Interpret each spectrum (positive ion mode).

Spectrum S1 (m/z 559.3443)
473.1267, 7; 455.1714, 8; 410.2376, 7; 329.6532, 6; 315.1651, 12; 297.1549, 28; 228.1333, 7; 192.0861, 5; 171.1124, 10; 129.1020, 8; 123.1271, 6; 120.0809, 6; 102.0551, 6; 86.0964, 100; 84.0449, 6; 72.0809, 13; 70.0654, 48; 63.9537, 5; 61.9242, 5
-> C25H47N6O8+; most likely C25H46N6O8 as [M+H]+. No structure assigned. Likely class: Carboxylic acids and derivatives. This scan alone may not settle the call. (p = 0.91). Retention time: 3.1 min.
Peak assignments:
- m/z 315.1651 C13H23N4O5+
- m/z 228.1333 C10H18N3O3+
- m/z 192.0861 C7H14NO5+
- m/z 171.1124 C8H15N2O2+
- m/z 129.1020 C6H13N2O+
- m/z 120.0809 C8H10N+
- m/z 102.0551 C4H8NO2+
- m/z 86.0964 C5H12N+
- m/z 84.0449 C4H6NO+
- m/z 72.0809 C4H10N+
- m/z 70.0654 C4H8N+

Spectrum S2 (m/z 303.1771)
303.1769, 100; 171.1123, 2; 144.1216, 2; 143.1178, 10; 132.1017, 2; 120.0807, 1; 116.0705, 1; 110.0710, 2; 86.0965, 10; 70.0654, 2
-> Tentative formulas, best first: C11H23N6O4+ 0.55. If C11H23N6O4+: fragments: 171.1123 C8H15N2O2+, 143.1178 C7H15N2O+, 132.1017 C6H14NO2+, 120.0807 C8H10N+, 116.0705 C5H10NO2+, 110.0710 C5H8N3+, 86.0965 C5H12N+, 70.0654 C4H8N+. Retention time: 2.7 min.

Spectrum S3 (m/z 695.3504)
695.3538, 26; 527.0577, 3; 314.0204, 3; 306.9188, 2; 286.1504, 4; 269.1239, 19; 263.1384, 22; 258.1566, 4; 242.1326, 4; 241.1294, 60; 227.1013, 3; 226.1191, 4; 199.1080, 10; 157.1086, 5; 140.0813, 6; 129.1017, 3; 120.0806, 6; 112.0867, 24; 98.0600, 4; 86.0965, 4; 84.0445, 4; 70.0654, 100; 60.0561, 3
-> Low-mass fragments fit 140.0813 C6H10N3O+, 120.0806 C8H10N+, 112.0867 C5H10N3+, 70.0654 C4H8N+. Possible markers: 70.0654 (proline immonium). Retention time: 3.1 min.

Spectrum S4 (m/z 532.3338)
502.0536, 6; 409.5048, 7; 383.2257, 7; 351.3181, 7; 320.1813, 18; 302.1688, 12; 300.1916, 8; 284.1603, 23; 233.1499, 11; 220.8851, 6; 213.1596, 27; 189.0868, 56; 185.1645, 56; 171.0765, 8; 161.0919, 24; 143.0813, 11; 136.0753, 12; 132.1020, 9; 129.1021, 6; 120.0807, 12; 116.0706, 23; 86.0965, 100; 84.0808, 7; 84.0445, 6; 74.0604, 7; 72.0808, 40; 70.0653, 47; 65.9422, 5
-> Tentative composition C24H46N5O8+. Likely class: Carboxylic acids and derivatives. (p = 0.80). Retention time: 2.7 min.
Peak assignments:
- m/z 320.1813 C13H26N3O6+
- m/z 300.1916 C14H26N3O4+
- m/z 284.1603 C13H22N3O4+
- m/z 233.1499 C10H21N2O4+
- m/z 213.1596 C11H21N2O2+
- m/z 189.0868 C7H13N2O4+
- m/z 185.1645 C10H21N2O+
- m/z 171.0765 C7H11N2O3+
- m/z 161.0919 C6H13N2O3+
- m/z 143.0813 C6H11N2O2+
- m/z 136.0753 C8H10NO+
- m/z 132.1020 C6H14NO2+
- m/z 129.1021 C6H13N2O+
- m/z 120.0807 C8H10N+
- m/z 116.0706 C5H10NO2+
- m/z 86.0965 C5H12N+
- m/z 84.0808 C5H10N+
- m/z 84.0445 C4H6NO+
- m/z 74.0604 C3H8NO+
- m/z 72.0808 C4H10N+
- m/z 70.0653 C4H8N+

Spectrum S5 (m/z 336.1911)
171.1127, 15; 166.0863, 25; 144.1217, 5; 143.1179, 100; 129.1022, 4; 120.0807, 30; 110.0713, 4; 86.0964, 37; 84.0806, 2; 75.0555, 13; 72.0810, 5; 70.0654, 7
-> Tentatively Gly-Leu-Phe, CC(C)CC(NC(=O)CN)C(=O)NC(Cc1ccccc1)C(=O)O or a related isomer (C17H25N3O4, [M+H]+). (p = 0.52). Retention time: 2.9 min.
Peak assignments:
- m/z 171.1127 C8H15N2O2+
- m/z 166.0863 C9H12NO2+
- m/z 143.1179 C7H15N2O+
- m/z 120.0807 C8H10N+
- m/z 86.0964 C5H12N+
- m/z 75.0555 C2H7N2O+
- m/z 72.0810 C4H10N+
- m/z 70.0654 C4H8N+
Candidates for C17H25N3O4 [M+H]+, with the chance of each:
- 22% Gly-Ile-Phe, CCC(C)C(NC(=O)CN)C(=O)NC(Cc1ccccc1)C(=O)O
- 19% Gly-Leu-Phe, CC(C)CC(NC(=O)CN)C(=O)NC(Cc1ccccc1)C(=O)O
- 59% something else

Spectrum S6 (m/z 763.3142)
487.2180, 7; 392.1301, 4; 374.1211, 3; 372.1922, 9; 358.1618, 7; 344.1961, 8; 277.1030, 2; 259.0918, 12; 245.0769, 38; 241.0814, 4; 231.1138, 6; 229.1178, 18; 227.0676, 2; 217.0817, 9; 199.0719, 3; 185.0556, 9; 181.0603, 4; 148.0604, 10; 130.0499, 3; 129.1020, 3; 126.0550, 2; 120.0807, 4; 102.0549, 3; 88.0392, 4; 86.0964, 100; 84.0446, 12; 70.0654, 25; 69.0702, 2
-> Low-mass fragments fit 86.0964 C5H12N+, 84.0446 C4H6NO+, 70.0654 C4H8N+. Possible markers: 86.0964 (leucine or isoleucine immonium), 70.0654 (proline immonium). Retention time: 3.1 min.

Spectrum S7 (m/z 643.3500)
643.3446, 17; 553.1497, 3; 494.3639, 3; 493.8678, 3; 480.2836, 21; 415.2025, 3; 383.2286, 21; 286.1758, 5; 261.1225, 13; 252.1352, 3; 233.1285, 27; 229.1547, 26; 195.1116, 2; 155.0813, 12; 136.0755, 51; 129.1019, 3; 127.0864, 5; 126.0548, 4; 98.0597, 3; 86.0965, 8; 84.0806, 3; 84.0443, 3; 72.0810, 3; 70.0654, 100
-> Low-mass fragments fit 86.0965 C5H12N+, 70.0654 C4H8N+. Possible markers: 70.0654 (proline immonium). Retention time: 2.9 min.

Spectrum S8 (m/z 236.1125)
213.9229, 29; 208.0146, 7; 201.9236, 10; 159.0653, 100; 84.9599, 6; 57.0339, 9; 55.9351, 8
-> Likely triacetin, CC(=O)OCC(COC(C)=O)OC(C)=O (C9H14O6, [M+NH4]+). (p = 0.72). Retention time: 2.9 min.
Peak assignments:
- m/z 159.0653 C7H11O4+ (loss of C2H7NO2)
- m/z 57.0339 C3H5O+
Candidates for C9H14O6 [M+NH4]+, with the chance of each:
- 72% triacetin, CC(=O)OCC(COC(C)=O)OC(C)=O
- 9% 1,1-diacetyloxypropan-2-yl acetate, CC(=O)OC(C)C(OC(C)=O)OC(C)=O
- 4% 2,2-diacetyloxypropyl acetate, CC(=O)OCC(C)(OC(C)=O)OC(C)=O
- 15% something else

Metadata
Source: Homo sapiens
Acquired on: Q Exactive
Preparation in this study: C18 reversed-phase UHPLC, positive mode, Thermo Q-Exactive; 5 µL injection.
Time: waking
Method: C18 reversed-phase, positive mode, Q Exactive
Study: SEED - - part 1 Jan 2018
MassIVE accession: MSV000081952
